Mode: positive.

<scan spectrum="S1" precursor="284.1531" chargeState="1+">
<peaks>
<peak mz="284.153" intensity="100" assignment="precursor"/>
<peak mz="266.142" intensity="43" assignment="C11H24NO4S+ loss of H2O"/>
<peak mz="208.100" intensity="29" assignment="C8H18NO3S+ loss of C3H8O2"/>
<peak mz="167.107" intensity="19" assignment="C10H15O2+"/>
<peak mz="98.097" intensity="17" assignment="C6H12N+"/>
<peak mz="156.139" intensity="14" assignment="C9H18NO+"/>
<peak mz="142.123" intensity="11" assignment="C8H16NO+"/>
<peak mz="160.133" intensity="9" assignment="C8H18NO2+"/>
<peak mz="164.921" intensity="6"/>
<peak mz="116.107" intensity="5" assignment="C6H14NO+"/>
<peak mz="138.128" intensity="4" assignment="C9H16N+"/>
<peak mz="107.086" intensity="4" assignment="C8H11+"/>
<peak mz="149.096" intensity="4"/>
<peak mz="185.118" intensity="4" assignment="C10H17O3+ loss of CH9NO2S"/>
<peak mz="100.112" intensity="4" assignment="C6H14N+"/>
<peak mz="248.132" intensity="4" assignment="C11H22NO3S+ loss of 2 H2O"/>
<peak mz="112.112" intensity="3" assignment="C7H14N+"/>
<peak mz="89.060" intensity="3" assignment="C4H9O2+"/>
<peak mz="239.149" intensity="3"/>
<peak mz="174.149" intensity="3" assignment="C9H20NO2+"/>
<peak mz="81.070" intensity="2" assignment="C6H9+"/>
<peak mz="77.006" intensity="2" assignment="C2H5OS+"/>
<peak mz="133.086" intensity="2"/>
<peak mz="109.065" intensity="2" assignment="C7H9O+"/>
<peak mz="121.101" intensity="2"/>
<peak mz="97.089" intensity="2"/>
<peak mz="139.076" intensity="2" assignment="C8H11O2+"/>
<peak mz="267.096" intensity="2"/>
</peaks>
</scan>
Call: Best ion formula, uncertain: C11H26NO5S+. A better scan would help confirm this. RT 0.8 min.

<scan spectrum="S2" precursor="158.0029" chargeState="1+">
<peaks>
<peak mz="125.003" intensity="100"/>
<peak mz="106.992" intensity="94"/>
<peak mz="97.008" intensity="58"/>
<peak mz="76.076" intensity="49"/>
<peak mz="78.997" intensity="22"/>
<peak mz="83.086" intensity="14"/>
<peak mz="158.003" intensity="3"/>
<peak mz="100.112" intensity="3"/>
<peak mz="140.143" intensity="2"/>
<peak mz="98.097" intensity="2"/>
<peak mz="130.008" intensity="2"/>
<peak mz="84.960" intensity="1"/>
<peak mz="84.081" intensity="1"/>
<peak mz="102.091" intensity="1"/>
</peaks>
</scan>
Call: No confident match or formula. RT 0.7 min.

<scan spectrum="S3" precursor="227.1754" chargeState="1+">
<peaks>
<peak mz="100.112" intensity="100" assignment="C6H14N+"/>
<peak mz="227.176" intensity="55" assignment="precursor"/>
<peak mz="209.165" intensity="31" assignment="C12H21N2O+ loss of H2O"/>
<peak mz="83.086" intensity="10" assignment="C6H11+"/>
<peak mz="95.086" intensity="8" assignment="C7H11+"/>
<peak mz="107.086" intensity="7" assignment="C8H11+"/>
<peak mz="135.080" intensity="7" assignment="C9H11O+ loss of C3H12N2O"/>
<peak mz="93.070" intensity="7" assignment="C7H9+"/>
<peak mz="121.101" intensity="5"/>
<peak mz="139.076" intensity="5" assignment="C8H11O2+ loss of C4H12N2"/>
<peak mz="109.101" intensity="5" assignment="C8H13+"/>
<peak mz="181.086" intensity="5"/>
<peak mz="81.070" intensity="5" assignment="C6H9+"/>
<peak mz="125.060" intensity="4" assignment="C7H9O2+"/>
<peak mz="97.101" intensity="4"/>
<peak mz="79.054" intensity="4"/>
<peak mz="163.148" intensity="4"/>
<peak mz="111.080" intensity="3"/>
<peak mz="167.070" intensity="3"/>
<peak mz="153.091" intensity="3"/>
<peak mz="163.076" intensity="3"/>
<peak mz="149.060" intensity="3"/>
<peak mz="121.064" intensity="3"/>
<peak mz="109.065" intensity="3"/>
<peak mz="163.112" intensity="3"/>
<peak mz="209.080" intensity="3"/>
<peak mz="191.107" intensity="3"/>
<peak mz="95.049" intensity="2"/>
</peaks>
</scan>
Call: Composition C12H23N2O2+; not identified further. A better scan would help confirm this. RT 0.3 min.

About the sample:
Source given for the study: environmental samples
MS platform: Q Exactive
Study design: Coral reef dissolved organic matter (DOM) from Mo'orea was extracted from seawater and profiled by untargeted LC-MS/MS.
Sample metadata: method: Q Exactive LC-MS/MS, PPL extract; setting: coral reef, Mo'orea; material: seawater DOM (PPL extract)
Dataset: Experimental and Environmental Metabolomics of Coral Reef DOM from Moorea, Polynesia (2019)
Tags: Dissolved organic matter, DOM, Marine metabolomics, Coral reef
